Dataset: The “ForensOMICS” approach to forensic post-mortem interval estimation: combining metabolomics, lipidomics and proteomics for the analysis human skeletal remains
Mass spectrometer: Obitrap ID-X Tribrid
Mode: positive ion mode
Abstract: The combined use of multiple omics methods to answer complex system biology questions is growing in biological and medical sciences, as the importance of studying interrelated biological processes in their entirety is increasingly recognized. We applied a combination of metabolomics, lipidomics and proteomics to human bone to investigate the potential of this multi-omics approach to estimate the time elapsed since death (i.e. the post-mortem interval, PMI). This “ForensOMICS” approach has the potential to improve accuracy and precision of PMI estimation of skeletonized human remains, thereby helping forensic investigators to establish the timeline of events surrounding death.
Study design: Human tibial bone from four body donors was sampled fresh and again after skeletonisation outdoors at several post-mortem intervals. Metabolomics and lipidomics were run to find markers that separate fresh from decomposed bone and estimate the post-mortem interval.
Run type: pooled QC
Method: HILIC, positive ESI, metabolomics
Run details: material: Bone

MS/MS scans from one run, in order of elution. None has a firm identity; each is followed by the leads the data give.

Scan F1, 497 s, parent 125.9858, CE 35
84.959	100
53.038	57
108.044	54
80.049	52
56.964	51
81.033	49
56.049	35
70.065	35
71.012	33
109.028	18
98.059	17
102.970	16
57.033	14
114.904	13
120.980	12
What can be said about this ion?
No confident match or formula. The spectrum may be mixed.

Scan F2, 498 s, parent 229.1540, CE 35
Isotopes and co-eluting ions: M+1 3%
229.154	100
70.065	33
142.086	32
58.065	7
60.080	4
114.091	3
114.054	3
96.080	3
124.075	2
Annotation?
Main product ions: 142.086 C7H12NO2+, 70.065 C4H8N+, 58.065 C3H8N+. [M]+ of C11H21N2O3; best candidate, uncertain: Tmap, CC(C(=O)N1CCCC1C(=O)[O-])[N+](C)(C)C. Class: Carboxylic acids and derivatives. Confidence 0.70.
Structure candidates for C11H20N2O3 [M]+, most likely first: Tmap, CC(C(=O)N1CCCC1C(=O)[O-])[N+](C)(C)C (70%); not listed (30%)

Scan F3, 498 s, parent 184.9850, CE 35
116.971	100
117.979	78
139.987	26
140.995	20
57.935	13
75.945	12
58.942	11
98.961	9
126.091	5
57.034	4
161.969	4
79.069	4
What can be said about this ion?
Likely inorganic or metal-containing ion. Confidence 0.80.

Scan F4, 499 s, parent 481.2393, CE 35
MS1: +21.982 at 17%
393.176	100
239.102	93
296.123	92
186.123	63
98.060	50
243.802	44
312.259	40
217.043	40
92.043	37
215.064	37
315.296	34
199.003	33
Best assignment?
Likely formula C21H32N6O7 ([M+H]+, ion C21H33N6O7+). This scan alone may not settle the call. Confidence 0.85.
Structure candidates for C21H32N6O7 [M+H]+, most likely first: CC(NC(=O)C1CCCN1C(=O)CNC(=O)C1CC(O)CN1C(=O)C1CCCN1C=O)C(N)=O (in silico) (18%); not listed (82%)

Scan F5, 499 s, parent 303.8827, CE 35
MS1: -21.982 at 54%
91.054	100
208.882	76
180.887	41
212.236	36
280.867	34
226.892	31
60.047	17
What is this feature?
Likely inorganic or metal-containing ion. This scan alone may not settle the call. Confidence 0.78.

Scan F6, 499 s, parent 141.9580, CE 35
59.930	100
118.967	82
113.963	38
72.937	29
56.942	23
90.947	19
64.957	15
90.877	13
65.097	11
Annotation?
Likely inorganic or metal-containing ion. Confidence 0.80.

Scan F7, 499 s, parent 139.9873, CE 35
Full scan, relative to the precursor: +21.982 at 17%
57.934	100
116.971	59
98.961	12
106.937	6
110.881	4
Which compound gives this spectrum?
Likely inorganic or metal-containing ion. Confidence 0.80.

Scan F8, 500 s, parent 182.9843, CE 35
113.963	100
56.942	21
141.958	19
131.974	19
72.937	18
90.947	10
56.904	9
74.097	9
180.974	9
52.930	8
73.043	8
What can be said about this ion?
Likely inorganic or metal-containing ion. Confidence 0.80.

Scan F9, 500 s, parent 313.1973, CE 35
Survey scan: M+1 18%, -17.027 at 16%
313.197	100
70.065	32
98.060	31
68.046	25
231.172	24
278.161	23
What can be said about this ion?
Best ion formula, uncertain: C13H25N6O3+. This scan alone may not settle the call. Confidence 0.73.

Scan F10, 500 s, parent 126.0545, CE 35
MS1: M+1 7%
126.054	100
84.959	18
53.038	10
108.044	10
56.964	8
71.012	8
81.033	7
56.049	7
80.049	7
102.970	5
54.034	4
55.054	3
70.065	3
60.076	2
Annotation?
Peaks explained: 108.044 C6H6NO+, 53.038 C4H5+. Likely formula C6H7NO2 ([M+H]+, ion C6H8NO2+). Confidence 0.79.
Structure candidates for C6H7NO2 [M+H]+, most likely first: 7-methyl-4H-1,4-oxazepin-5-one, CC1=CC(=O)NC=CO1 (9%); 2-methyl-4H-1,4-oxazepin-5-one, CC1=CNC(=O)C=CO1 (6%); Cc1occc(=O)c1N (in silico) (4%); 2-methyl-1,4-oxazepin-6-ol, CC1=CN=CC(O)=CO1 (3%); Cc1c(N)occc1=O (in silico) (3%); not listed (75%)

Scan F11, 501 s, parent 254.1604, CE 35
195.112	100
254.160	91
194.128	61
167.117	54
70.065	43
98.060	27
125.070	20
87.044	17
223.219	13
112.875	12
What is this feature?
Peaks explained: 195.112 C10H15N2O2+, 194.128 C10H16N3O+, 167.117 C9H15N2O+, 125.070 C6H9N2O+, 98.060 C5H8NO+, 70.065 C4H8N+. [M+H]+ of C11H19N5O2; a weak lead is Verpacamide A, NC(N)=NCCCC1NC(=O)C2CCCN2C1=O or something close to it. Class: Carboxylic acids and derivatives. Confidence 0.66.
Structure candidates for C11H19N5O2 [M+H]+, most likely first: Verpacamide A, NC(N)=NCCCC1NC(=O)C2CCCN2C1=O (66%); not listed (34%)

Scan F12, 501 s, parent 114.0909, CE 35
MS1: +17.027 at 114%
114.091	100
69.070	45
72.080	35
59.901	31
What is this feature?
Fragments: 72.080 C4H10N+, 69.070 C5H9+. Ion formula C6H12NO+; adduct and structure open. Confidence 1.00.
Structure candidates, most likely first: Norleucine, CCCCC(N)C(=O)O as [M+H-H2O]+ (30%); 4-propylazetidin-2-one, CCCC1CC(=O)N1 as [M+H]+ (6%); Isoleucine, CCC(C)C(N)C(=O)O as [M+H-H2O]+ (4%); not listed (60%)

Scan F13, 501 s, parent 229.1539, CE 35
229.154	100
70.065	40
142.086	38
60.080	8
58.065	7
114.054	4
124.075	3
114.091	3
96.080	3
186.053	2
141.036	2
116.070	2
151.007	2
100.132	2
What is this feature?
Main product ions: 142.086 C7H12NO2+, 70.065 C4H8N+, 60.080 C3H10N+, 58.065 C3H8N+. [M]+ of C11H21N2O3; best candidate, uncertain: Tmap, CC(C(=O)N1CCCC1C(=O)[O-])[N+](C)(C)C. Class: Carboxylic acids and derivatives. Confidence 0.69.
Structure candidates for C11H20N2O3 [M]+, most likely first: Tmap, CC(C(=O)N1CCCC1C(=O)[O-])[N+](C)(C)C (69%); not listed (31%)

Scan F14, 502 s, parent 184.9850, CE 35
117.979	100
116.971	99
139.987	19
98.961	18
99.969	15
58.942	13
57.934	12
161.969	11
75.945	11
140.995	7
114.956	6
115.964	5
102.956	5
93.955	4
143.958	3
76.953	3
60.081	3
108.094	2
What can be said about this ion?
Likely inorganic or metal-containing ion. Confidence 0.80.

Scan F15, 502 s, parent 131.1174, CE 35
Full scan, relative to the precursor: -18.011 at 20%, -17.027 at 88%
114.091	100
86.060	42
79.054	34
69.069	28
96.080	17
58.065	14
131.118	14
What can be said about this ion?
Peaks explained: 114.091 C6H12NO+, 96.080 C6H10N+, 86.060 C4H8NO+, 69.069 C5H9+. [M+H]+ of C6H14N2O; best candidate, uncertain: epsilon-aminocaproamide, NCCCCCC(N)=O. Confidence 0.54.
Structure candidates for C6H14N2O [M+H]+, most likely first: epsilon-aminocaproamide, NCCCCCC(N)=O (54%); not listed (46%)

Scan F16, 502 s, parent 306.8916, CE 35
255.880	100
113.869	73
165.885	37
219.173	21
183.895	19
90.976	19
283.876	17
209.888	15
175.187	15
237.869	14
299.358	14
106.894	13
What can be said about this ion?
Likely inorganic or metal-containing ion. Confidence 0.80.

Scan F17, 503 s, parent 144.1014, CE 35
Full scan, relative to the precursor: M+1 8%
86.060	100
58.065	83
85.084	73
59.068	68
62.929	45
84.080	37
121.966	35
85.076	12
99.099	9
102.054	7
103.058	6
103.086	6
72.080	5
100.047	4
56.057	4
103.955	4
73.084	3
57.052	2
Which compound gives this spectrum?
Fragments: 102.054 C4H8NO2+, 86.060 C4H8NO+, 84.080 C5H10N+, 58.065 C3H8N+. Ion formula C7H14NO2+; adduct and structure open. Some main peaks are unassigned, so the spectrum may be mixed.

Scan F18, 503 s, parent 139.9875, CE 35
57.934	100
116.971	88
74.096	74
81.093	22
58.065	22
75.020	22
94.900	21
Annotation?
Likely inorganic or metal-containing ion. This scan alone may not settle the call. Confidence 0.78.

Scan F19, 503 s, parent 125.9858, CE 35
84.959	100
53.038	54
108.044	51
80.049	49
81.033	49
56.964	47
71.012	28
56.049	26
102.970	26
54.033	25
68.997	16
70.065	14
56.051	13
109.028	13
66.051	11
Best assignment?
No confident match or formula. The spectrum may be mixed.

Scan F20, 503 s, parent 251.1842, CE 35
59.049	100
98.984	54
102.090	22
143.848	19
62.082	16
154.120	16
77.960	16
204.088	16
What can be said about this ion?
Ion formula C12H27O5+; adduct and structure open. This scan alone may not settle the call. Some main peaks are unassigned, so the spectrum may be mixed. The spectrum may be mixed.

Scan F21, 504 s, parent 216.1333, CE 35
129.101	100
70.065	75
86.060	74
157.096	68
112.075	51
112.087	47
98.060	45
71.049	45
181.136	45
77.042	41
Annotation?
Assigned ions: 157.096 C7H13N2O2+, 129.101 C6H13N2O+, 86.060 C4H8NO+, 70.065 C4H8N+. Likely formula C9H17N3O3 ([M+H]+, ion C9H18N3O3+). Class: Carboxylic acids and derivatives. Confidence 0.85.

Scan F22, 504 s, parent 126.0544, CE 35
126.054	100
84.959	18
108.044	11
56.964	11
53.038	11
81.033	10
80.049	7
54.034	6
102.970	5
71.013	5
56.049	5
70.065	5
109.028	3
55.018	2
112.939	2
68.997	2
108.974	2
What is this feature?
Peaks explained: 108.044 C6H6NO+, 81.033 C5H5O+, 80.049 C5H6N+, 53.038 C4H5+. Likely formula C6H7NO2 ([M+H]+, ion C6H8NO2+). Confidence 0.79.
Structure candidates for C6H7NO2 [M+H]+, most likely first: 7-methyl-4H-1,4-oxazepin-5-one, CC1=CC(=O)NC=CO1 (9%); 2-methyl-4H-1,4-oxazepin-5-one, CC1=CNC(=O)C=CO1 (6%); Cc1occc(=O)c1N (in silico) (4%); 2-methyl-1,4-oxazepin-6-ol, CC1=CN=CC(O)=CO1 (3%); Cc1c(N)occc1=O (in silico) (3%); not listed (75%)

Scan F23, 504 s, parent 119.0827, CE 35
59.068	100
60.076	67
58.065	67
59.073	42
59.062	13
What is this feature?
Unknown. The spectrum may be mixed.

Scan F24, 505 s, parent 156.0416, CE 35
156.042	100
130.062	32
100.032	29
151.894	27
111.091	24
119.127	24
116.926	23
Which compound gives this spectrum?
Best ion formula, uncertain: C3H11NO4P+. This scan alone may not settle the call. Some main peaks are unassigned, so the spectrum may be mixed.

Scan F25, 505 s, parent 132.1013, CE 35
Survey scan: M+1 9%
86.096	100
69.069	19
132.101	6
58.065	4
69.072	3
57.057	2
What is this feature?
[M+H]+ of C6H13NO2; a weak lead is Isoleucine, CCC(C)C(N)C(=O)O or something close to it. Class: Carboxylic acids and derivatives. Confidence 0.53.
Structure candidates for C6H13NO2 [M+H]+, most likely first: Isoleucine, CCC(C)C(N)C(=O)O (53%); Leucine, CC(C)CC(N)C(=O)O (9%); Norleucine, CCCCC(N)C(=O)O (3%); not listed (35%)
